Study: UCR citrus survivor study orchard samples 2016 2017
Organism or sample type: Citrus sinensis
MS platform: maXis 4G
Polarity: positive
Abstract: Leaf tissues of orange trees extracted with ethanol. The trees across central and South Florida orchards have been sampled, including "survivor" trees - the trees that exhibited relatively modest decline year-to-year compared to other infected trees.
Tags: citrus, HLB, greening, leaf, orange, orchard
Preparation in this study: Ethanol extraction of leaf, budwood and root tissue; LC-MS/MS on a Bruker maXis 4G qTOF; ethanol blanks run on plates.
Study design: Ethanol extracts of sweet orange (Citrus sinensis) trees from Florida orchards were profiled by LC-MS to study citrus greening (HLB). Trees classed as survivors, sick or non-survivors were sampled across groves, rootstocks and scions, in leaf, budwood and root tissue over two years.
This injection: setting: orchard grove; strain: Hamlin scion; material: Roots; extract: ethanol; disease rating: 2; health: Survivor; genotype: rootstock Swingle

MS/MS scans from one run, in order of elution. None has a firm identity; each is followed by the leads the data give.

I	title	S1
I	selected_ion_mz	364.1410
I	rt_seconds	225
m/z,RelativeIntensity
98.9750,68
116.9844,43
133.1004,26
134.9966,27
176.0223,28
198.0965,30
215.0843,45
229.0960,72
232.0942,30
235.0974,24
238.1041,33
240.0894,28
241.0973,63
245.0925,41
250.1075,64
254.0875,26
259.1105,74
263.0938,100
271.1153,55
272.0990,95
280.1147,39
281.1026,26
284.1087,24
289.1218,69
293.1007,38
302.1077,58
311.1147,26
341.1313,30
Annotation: Precursor loses C5H7NO3 to 235.0974. Formula: undetermined. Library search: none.

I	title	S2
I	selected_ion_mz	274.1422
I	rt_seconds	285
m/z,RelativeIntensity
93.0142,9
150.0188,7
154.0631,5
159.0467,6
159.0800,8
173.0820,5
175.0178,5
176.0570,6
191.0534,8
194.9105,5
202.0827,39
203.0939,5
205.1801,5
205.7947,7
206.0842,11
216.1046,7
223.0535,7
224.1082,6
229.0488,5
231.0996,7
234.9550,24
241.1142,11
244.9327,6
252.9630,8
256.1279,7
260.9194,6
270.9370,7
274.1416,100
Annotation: The ion is C16H20NO3+. A better scan would help confirm this.

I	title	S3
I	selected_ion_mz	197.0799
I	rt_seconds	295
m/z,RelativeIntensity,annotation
98.9743,3,
105.0355,5,
116.9755,3,
128.0585,2,
133.0633,14,C9H9O+
137.0567,4,
138.9479,5,
144.9558,4,
148.0532,4,
151.0759,20,C9H11O2+
155.0546,4,
155.0681,5,
156.9491,3,
174.9735,30,
175.0005,4,
175.9705,9,
176.0147,10,
176.9825,4,
179.0694,49,C10H11O3+
183.9123,3,
191.0561,5,
192.9785,9,
197.0796,100,C10H13O4+ (precursor)
Annotation: C10H13O4+; most likely C10H12O4 as [M+H]+. No structure assigned.
Candidates for C10H12O4 [M+H]+, with the chance of each: Xanthoxylin, COc1cc(O)c(C(C)=O)c(OC)c1 (43%); CC1OC(=O)C2=C(O)C=CCC2C1O (4%); not listed (53%)
